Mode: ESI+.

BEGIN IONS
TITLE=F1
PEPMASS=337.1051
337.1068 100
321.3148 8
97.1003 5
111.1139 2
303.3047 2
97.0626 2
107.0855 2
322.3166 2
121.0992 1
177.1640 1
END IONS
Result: Best ion formula, uncertain: C18H18NaO5+. Another ion of the same compound would help confirm this. Retention time: 8.7 min.

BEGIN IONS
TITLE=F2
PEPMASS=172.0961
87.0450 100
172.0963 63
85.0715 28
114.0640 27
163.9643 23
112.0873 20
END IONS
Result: The ion is C8H14NO3+. This scan alone may not settle the call. Retention time: 8.8 min.
Assigned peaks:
- 87.0450 C4H7O2+ loss of C4H7NO
- 172.0963 precursor

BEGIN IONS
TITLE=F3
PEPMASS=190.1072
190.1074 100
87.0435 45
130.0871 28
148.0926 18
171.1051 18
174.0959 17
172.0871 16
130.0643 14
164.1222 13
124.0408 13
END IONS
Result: Best ion formula, uncertain: C8H16NO4+. Retention time: 8.8 min.

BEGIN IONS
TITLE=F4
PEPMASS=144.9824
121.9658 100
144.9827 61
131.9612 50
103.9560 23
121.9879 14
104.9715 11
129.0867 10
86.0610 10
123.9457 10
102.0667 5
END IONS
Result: Likely inorganic or metal-containing ion. Retention time: 8.8 min.

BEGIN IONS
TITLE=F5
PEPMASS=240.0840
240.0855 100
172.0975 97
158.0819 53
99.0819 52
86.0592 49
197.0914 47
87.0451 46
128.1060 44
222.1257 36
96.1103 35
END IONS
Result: Low-mass fragments fit 99.0819 C6H11O+, 87.0451 C4H7O2+, 86.0592 C4H8NO+. Formula: undetermined. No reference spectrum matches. Retention time: 8.8 min.

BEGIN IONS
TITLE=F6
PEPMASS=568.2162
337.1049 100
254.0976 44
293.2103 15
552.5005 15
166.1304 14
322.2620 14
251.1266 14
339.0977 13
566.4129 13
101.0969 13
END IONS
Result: Tentative formulas, best first: C28H35NNaO10+ (score 0.09, explains 78%). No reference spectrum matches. Retention time: 8.8 min.

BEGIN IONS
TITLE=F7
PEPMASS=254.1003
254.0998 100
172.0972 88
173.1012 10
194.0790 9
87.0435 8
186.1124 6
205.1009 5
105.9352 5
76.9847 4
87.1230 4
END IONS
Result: [M+Na]+ of C10H17NO5; best candidate, uncertain: 2-[acetyl(2-acetyloxyethyl)amino]ethyl acetate, CC(=O)OCCN(CCOC(C)=O)C(C)=O. Class: Carboxylic acids and derivatives. This scan alone may not settle the call. Retention time: 8.8 min.
Candidates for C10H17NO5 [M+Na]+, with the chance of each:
- 2-[acetyl(2-acetyloxyethyl)amino]ethyl acetate, CC(=O)OCCN(CCOC(C)=O)C(C)=O (53%)
- none of these (47%)
Assigned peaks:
- 87.0435 C4H7O2+
- 172.0972 C8H14NO3+ loss of C2H3NaO2
- 186.1124 C9H16NO3+ loss of CHNaO2
- 194.0790 C8H13NNaO3+ loss of C2H4O2
- 254.0998 precursor

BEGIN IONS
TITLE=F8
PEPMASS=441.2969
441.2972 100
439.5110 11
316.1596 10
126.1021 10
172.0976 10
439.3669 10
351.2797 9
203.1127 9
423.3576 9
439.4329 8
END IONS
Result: Best ion formula, uncertain: C26H42NaO4+. Another ion of the same compound would help confirm this. Retention time: 8.9 min.

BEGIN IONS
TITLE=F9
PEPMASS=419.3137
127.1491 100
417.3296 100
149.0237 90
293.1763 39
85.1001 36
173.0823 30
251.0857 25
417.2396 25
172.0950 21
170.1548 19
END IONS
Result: The ion is C26H43O4+. This scan alone may not settle the call. Much of the strong signal is not assigned to this ion. Retention time: 8.9 min.

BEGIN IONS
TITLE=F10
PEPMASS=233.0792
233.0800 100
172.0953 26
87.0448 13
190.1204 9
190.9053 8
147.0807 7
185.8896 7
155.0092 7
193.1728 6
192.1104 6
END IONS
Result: Low-mass fragments fit 87.0448 C4H7O2+. Formula: undetermined. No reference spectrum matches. Retention time: 9.0 min.

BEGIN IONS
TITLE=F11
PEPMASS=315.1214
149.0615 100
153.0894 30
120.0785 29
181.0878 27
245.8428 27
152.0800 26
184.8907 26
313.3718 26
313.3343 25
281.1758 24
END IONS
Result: Best ion formula, uncertain: C18H19O5+. This scan alone may not settle the call. Much of the strong signal is not assigned to this ion. Retention time: 9.0 min.

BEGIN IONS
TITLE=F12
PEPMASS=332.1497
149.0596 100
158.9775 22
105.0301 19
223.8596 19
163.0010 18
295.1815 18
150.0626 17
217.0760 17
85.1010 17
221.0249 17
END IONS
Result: Best ion formula, uncertain: C18H22NO5+. Retention time: 9.0 min.

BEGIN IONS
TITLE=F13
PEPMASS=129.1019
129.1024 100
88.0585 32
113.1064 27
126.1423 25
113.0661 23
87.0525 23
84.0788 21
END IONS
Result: Best ion formula, uncertain: C6H13N2O+. Retention time: 9.1 min.

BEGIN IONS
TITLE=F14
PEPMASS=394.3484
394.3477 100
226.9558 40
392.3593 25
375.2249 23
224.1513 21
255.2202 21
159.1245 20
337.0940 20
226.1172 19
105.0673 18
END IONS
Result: Formula: undetermined. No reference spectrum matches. Retention time: 9.1 min.

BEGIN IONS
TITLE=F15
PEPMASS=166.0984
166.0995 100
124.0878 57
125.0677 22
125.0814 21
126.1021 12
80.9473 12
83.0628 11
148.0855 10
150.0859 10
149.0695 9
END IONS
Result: Precursor loses C2H2O to 124.0878. Formula: undetermined. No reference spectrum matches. Retention time: 9.1 min.

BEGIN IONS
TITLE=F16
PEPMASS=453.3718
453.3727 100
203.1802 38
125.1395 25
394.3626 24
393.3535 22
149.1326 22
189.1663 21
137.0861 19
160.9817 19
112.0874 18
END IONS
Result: Best ion formula, uncertain: C31H49O2+. Much of the strong signal is not assigned to this ion. Retention time: 9.1 min.

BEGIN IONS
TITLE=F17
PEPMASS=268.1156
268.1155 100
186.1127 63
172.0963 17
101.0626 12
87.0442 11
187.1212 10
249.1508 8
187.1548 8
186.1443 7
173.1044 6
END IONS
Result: Likely formula C11H19NO5 ([M+Na]+, ion C11H19NNaO5+). Class: Carboxylic acids and derivatives. This scan alone may not settle the call. Retention time: 9.2 min.
Candidates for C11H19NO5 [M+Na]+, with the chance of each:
- CCC(=O)OCCN(CCOC(C)=O)C(C)=O (in silico) (9%)
- 2-[formyl(2-propanoyloxyethyl)amino]ethyl propanoate, CCC(=O)OCCN(C=O)CCOC(=O)CC (8%)
- none of these (83%)
Assigned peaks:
- 87.0442 C4H7O2+
- 172.0963 C8H14NO3+ loss of C3H5NaO2
- 186.1127 C9H16NO3+ loss of C2H3NaO2
- 268.1155 precursor

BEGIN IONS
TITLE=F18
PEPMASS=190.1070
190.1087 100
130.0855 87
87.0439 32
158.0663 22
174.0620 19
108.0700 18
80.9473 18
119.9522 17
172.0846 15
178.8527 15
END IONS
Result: Best ion formula, uncertain: C8H16NO4+. This scan alone may not settle the call. Retention time: 9.3 min.

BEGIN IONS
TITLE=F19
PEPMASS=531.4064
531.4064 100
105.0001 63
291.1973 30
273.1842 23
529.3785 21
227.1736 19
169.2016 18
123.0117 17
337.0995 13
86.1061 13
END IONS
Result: [M+H]+ of C30H58O5S; a weak lead is CCCCCCCCCCCCOC(=O)CCSCCC(=O)OCCCCCCC(O)CCCCC or something close to it. Retention time: 9.4 min.

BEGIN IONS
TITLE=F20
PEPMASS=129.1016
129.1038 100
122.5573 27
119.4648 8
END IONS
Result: Best ion formula, uncertain: C6H13N2O+. This scan alone may not settle the call. Retention time: 9.4 min.

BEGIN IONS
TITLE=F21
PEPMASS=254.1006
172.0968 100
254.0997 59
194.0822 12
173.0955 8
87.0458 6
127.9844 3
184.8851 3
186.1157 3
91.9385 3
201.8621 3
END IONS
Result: [M+Na]+ of C10H17NO5; best candidate, uncertain: 2-[acetyl(2-acetyloxyethyl)amino]ethyl acetate, CC(=O)OCCN(CCOC(C)=O)C(C)=O. Class: Carboxylic acids and derivatives. This scan alone may not settle the call. Retention time: 9.4 min.
Candidates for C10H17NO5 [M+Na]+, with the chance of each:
- 2-[acetyl(2-acetyloxyethyl)amino]ethyl acetate, CC(=O)OCCN(CCOC(C)=O)C(C)=O (54%)
- none of these (46%)
Assigned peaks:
- 172.0968 C8H14NO3+ loss of C2H3NaO2
- 194.0822 C10H12NO3+ loss of H5NaO2
- 254.0997 precursor

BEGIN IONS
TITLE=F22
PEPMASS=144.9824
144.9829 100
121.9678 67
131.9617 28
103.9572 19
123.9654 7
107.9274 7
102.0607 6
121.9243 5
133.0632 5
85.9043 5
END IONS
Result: Likely inorganic or metal-containing ion. Retention time: 9.4 min.

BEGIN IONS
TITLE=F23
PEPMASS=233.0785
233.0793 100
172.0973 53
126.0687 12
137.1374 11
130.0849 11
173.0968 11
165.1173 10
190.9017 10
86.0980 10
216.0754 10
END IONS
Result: Formula: undetermined. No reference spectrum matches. Retention time: 9.5 min.

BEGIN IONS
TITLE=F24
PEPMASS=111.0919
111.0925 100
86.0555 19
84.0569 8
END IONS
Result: The ion is C6H11N2+. This scan alone may not settle the call. Retention time: 9.6 min.

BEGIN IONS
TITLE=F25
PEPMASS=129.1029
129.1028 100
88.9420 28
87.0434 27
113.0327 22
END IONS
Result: Best ion formula, uncertain: C6H13N2O+. This scan alone may not settle the call. Retention time: 9.6 min.

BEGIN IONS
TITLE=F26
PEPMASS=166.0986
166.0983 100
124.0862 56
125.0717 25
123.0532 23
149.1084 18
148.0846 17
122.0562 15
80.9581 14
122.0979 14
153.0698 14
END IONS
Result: Best ion formula, uncertain: C8H12N3O+. This scan alone may not settle the call. Retention time: 9.8 min.

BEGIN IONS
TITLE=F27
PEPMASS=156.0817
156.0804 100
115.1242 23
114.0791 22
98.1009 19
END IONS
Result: Best ion formula, uncertain: C11H10N+. This scan alone may not settle the call. Retention time: 9.8 min.

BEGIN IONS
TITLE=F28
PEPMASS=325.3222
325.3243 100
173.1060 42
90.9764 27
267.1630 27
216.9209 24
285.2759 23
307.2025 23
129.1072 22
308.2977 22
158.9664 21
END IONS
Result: Best ion formula, uncertain: C20H41N2O+. Retention time: 9.8 min.

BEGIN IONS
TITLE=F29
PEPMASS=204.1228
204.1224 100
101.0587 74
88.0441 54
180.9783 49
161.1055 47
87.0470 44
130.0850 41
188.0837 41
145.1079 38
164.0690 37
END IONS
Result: Best ion formula, uncertain: C9H18NO4+. This scan alone may not settle the call. Retention time: 9.8 min.

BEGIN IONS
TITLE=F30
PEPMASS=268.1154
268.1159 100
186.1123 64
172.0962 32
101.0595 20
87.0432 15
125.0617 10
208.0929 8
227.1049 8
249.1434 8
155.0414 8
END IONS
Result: Likely formula C11H19NO5 ([M+Na]+, ion C11H19NNaO5+). Class: Carboxylic acids and derivatives. This scan alone may not settle the call. Retention time: 9.8 min.
Candidates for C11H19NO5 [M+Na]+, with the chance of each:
- CCC(=O)OCCN(CCOC(C)=O)C(C)=O (in silico) (9%)
- 2-[formyl(2-propanoyloxyethyl)amino]ethyl propanoate, CCC(=O)OCCN(C=O)CCOC(=O)CC (8%)
- none of these (83%)
Assigned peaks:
- 87.0432 C4H7O2+
- 101.0595 C5H9O2+
- 186.1123 C9H16NO3+ loss of C2H3NaO2
- 208.0929 C9H15NNaO3+ loss of C2H4O2
- 268.1159 precursor

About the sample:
Species: Homo sapiens
MS platform: maXis (Bruker Daltonics maXis series)
Study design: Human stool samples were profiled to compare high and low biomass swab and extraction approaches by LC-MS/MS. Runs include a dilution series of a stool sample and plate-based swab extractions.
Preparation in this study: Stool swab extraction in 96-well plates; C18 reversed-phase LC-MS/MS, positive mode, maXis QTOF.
Material: human stool
Data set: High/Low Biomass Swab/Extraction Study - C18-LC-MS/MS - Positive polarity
